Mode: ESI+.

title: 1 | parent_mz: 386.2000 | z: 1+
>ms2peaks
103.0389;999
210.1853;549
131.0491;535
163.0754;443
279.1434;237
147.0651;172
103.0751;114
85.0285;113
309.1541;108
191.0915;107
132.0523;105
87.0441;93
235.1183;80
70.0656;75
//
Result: By mass alone: 147.0651 C6H11O4+, 103.0751 C5H11O2+, 103.0389 C4H7O3+. Formula: undetermined. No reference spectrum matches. RT = 2.3 min

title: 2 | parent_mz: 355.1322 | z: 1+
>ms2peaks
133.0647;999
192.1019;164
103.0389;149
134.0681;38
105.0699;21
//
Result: By mass alone: 103.0389 C4H7O3+. Ranked ion formulas (unconfirmed): C16H23N2O5S+ (score 0.64, explains 100%). Top candidate: [M+H]+ of C16H22N2O5S. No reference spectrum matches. RT = 2.3 min

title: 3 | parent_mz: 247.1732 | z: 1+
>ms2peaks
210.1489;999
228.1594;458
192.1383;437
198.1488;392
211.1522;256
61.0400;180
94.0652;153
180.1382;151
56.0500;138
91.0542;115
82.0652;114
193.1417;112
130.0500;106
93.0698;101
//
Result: Formula: undetermined. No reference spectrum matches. RT = 2.3 min

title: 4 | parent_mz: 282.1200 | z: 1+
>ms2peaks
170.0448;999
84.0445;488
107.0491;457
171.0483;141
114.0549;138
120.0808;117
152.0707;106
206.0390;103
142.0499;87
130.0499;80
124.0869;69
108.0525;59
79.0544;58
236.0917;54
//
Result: By mass alone: 114.0549 C5H8NO2+, 107.0491 C7H7O+, 84.0445 C4H6NO+. Ranked ion formulas (unconfirmed): C11H16N5O4+ (score 0.22, explains 81%). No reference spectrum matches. RT = 2.3 min

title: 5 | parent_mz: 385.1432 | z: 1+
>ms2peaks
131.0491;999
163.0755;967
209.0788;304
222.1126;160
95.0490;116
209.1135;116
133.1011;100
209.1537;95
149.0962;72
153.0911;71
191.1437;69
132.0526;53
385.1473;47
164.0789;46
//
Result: Best ion formula, uncertain: C17H25N2O6S+. Estimated probability 0.71. RT = 2.4 min

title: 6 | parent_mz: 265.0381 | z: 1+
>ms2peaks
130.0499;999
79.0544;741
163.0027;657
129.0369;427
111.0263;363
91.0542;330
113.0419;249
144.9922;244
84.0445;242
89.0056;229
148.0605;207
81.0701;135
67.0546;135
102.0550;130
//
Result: Mass differences fit C6H8O6 to 89.0056. By mass alone: 91.0542 C7H7+, 84.0445 C4H6NO+, 79.0544 C6H7+. Formula: undetermined. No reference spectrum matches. RT = 2.4 min

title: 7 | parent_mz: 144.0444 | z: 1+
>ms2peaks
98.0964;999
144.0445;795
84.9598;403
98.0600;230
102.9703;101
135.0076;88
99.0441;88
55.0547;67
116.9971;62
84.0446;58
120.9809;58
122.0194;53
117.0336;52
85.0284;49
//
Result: Best ion formula, uncertain: C9H6NO+. This ion alone may not settle the call. RT = 2.4 min

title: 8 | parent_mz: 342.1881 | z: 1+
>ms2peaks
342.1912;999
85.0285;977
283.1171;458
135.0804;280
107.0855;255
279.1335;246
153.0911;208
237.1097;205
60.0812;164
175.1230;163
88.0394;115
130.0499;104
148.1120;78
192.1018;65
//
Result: By mass alone: 135.0804 C9H11O+, 107.0855 C8H11+, 85.0285 C4H5O2+. Formula: undetermined. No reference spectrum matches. RT = 2.4 min

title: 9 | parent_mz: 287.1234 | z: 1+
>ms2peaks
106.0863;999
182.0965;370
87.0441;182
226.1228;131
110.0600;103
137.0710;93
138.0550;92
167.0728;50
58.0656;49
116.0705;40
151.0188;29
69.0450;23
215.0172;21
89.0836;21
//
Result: By mass alone: 110.0600 C6H8NO+, 106.0863 C4H12NO2+, 87.0441 C4H7O2+. Formula: undetermined. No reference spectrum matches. RT = 2.5 min

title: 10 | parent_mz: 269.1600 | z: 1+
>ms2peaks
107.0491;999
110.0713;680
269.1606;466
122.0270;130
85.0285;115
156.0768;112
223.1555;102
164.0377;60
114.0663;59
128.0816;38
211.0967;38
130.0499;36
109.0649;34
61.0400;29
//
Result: Mass differences fit CH2O2 to 223.1555. Likely formula C12H20N4O3 ([M+H]+, ion C12H21N4O3+). Class: Carboxylic acids and derivatives. Estimated probability 0.88. RT = 2.5 min

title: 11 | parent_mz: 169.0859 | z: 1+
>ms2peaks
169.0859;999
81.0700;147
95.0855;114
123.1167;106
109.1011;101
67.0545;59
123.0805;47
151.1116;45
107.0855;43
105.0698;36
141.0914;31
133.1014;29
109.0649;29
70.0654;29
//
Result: Mass differences fit CO to 141.0914, CH2O2 to 123.0805, CH2O2 + H2O to 105.0698, C2H2O3 to 95.0855. By mass alone: 109.1011 C8H13+, 95.0855 C7H11+, 81.0700 C6H9+. Formula: undetermined. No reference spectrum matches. RT = 2.6 min

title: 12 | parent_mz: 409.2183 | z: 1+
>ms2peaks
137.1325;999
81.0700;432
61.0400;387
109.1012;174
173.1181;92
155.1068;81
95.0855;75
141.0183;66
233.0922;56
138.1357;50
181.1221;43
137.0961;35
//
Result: By mass alone: 137.1325 C10H17+, 109.1012 C8H13+, 81.0700 C6H9+. Ranked ion formulas (unconfirmed): C17H33N2O9+ (score 0.14, explains 82%). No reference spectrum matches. RT = 2.6 min

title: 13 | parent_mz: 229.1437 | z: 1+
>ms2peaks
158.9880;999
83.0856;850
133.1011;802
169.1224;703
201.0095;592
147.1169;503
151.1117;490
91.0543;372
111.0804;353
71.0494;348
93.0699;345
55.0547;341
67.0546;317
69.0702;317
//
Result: Mass differences fit C2H4O2 to 169.1224, C6H10O4 to 83.0856. By mass alone: 169.1224 C10H17O2+, 151.1117 C10H15O+, 83.0856 C6H11+. Formula: undetermined. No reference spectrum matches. RT = 2.6 min

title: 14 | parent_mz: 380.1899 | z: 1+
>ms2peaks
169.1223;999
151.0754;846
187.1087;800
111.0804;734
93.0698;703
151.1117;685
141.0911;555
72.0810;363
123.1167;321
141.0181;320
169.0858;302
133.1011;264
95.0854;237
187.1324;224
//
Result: Best ion formula, uncertain: C16H30NO9+. This scan alone may not settle the call. Estimated probability 0.81. RT = 2.6 min

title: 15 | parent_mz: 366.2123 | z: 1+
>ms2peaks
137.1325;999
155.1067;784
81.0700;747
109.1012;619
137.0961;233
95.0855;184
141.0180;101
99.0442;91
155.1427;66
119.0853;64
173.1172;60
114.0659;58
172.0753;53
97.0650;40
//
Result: Likely formula C16H28O8 ([M+NH4]+, ion C16H32NO8+). Estimated probability 0.85. RT = 2.7 min

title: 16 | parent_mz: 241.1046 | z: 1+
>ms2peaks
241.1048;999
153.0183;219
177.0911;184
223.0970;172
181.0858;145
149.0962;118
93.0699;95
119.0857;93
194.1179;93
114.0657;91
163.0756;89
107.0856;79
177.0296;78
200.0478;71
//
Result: Composition C10H18NaO5+; not identified further. This ion alone may not settle the call. RT = 2.7 min

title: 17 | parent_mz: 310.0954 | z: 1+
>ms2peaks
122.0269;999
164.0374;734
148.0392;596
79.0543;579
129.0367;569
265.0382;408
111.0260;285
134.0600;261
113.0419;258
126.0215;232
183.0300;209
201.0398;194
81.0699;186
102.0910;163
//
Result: Mass differences fit C2H7N to 265.0382, C6H10O4 to 164.0374. By mass alone: 81.0699 C6H9+, 79.0543 C6H7+. Ranked ion formulas (unconfirmed): C11H20NO7S+ (score 0.52, explains 89%). Top candidate: [M+H]+ of C11H19NO7S. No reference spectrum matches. RT = 2.7 min

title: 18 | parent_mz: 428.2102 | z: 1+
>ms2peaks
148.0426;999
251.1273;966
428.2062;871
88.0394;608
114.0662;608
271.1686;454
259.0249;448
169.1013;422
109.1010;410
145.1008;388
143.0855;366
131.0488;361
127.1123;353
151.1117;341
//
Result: By mass alone: 169.1013 C13H13+, 88.0394 C3H6NO2+. Ranked ion formulas (unconfirmed): C21H34NO6S+ (score 0.54, explains 89%). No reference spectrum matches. RT = 2.8 min

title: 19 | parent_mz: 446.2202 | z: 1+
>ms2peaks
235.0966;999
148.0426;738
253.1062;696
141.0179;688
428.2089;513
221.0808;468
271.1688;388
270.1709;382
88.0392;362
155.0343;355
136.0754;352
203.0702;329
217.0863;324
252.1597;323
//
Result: Mass differences fit H2O to 428.2089. By mass alone: 155.0343 C7H7O4+, 136.0754 C8H10NO+, 88.0392 C3H6NO2+. Ranked ion formulas (unconfirmed): C21H36NO7S+ (score 0.90, explains 96%). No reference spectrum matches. RT = 2.8 min

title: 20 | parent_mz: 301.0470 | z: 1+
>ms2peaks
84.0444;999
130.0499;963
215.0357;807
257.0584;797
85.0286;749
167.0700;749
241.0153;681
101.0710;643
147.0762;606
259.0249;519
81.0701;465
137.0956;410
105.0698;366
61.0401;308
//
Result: Mass differences fit CO2 to 257.0584. By mass alone: 130.0499 C5H8NO3+, 85.0286 C4H5O2+, 84.0444 C4H6NO+. Formula: undetermined. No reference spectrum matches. RT = 2.8 min

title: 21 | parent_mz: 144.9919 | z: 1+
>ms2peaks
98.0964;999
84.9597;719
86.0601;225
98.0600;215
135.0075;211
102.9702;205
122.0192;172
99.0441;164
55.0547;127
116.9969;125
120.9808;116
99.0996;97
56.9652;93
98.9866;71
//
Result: Mass differences fit CO to 116.9969. Formula: undetermined. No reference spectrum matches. RT = 2.8 min

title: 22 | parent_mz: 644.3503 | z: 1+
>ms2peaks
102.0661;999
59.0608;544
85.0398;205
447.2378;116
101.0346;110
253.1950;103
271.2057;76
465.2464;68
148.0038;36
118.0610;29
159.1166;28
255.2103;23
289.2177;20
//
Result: By mass alone: 102.0661 C3H8N3O+, 85.0398 C3H5N2O+, 59.0608 C2H7N2+. Formula: undetermined. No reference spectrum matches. RT = 2.8 min

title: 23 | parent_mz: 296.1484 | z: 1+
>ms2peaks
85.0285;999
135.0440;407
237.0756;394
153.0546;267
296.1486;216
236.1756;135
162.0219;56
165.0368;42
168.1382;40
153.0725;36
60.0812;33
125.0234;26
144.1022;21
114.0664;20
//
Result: Mass differences fit C3H9N to 237.0756. Best ion formula, uncertain: C15H22NO5+. Estimated probability 0.51. RT = 2.8 min

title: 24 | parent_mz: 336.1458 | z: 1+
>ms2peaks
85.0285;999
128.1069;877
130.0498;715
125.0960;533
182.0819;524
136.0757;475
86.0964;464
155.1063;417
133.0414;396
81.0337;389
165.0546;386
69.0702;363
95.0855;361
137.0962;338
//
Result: By mass alone: 130.0498 C5H8NO3+, 128.1069 C7H14NO+, 85.0285 C4H5O2+. Formula: undetermined. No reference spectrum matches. RT = 2.9 min

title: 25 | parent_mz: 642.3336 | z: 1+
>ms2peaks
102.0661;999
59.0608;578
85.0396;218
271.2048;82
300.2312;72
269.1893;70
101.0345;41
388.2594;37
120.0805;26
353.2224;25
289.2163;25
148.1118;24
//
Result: By mass alone: 102.0661 C3H8N3O+, 85.0396 C3H5N2O+, 59.0608 C2H7N2+. Formula: undetermined. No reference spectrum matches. RT = 2.9 min

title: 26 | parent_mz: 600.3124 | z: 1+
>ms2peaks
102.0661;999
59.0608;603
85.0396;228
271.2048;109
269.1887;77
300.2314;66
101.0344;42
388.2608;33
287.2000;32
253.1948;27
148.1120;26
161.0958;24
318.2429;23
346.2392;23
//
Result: By mass alone: 102.0661 C3H8N3O+, 85.0396 C3H5N2O+, 59.0608 C2H7N2+. Ranked ion formulas (unconfirmed): C28H46N3O11+ (score 0.11, explains 95%). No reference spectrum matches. RT = 2.9 min

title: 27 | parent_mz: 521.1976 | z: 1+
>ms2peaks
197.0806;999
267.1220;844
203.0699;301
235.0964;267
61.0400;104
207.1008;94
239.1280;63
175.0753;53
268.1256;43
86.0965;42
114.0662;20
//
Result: Ranked ion formulas (unconfirmed): C21H33N2O13+ (score 0.60, explains 92%). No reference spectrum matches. RT = 3.0 min

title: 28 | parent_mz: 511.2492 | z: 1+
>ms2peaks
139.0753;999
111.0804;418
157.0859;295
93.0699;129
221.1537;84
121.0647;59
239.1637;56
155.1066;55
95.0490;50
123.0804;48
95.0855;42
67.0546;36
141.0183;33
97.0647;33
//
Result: By mass alone: 157.0859 C8H13O3+, 111.0804 C7H11O+, 93.0699 C7H9+. Formula: undetermined. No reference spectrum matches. RT = 3.0 min

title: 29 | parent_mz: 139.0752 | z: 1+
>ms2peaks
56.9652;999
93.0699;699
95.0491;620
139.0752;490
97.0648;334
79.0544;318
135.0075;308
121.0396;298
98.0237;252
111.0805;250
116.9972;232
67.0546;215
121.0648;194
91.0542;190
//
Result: Mass differences fit CO to 111.0805, C2H2O to 97.0648, CH2O2 to 93.0699, C2H4O2 to 79.0544. Composition C8H11O2+; not identified further. Estimated probability 0.99. RT = 3.1 min

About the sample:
Sample origin: Homo sapiens
Instrument: Q Exactive
Preparation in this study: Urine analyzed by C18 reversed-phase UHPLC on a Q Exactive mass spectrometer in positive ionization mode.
Run details: material: urine; method: C18 RP-UHPLC positive mode, Q Exactive; clinical group: healthy
Title: SEED Grants - - Urine
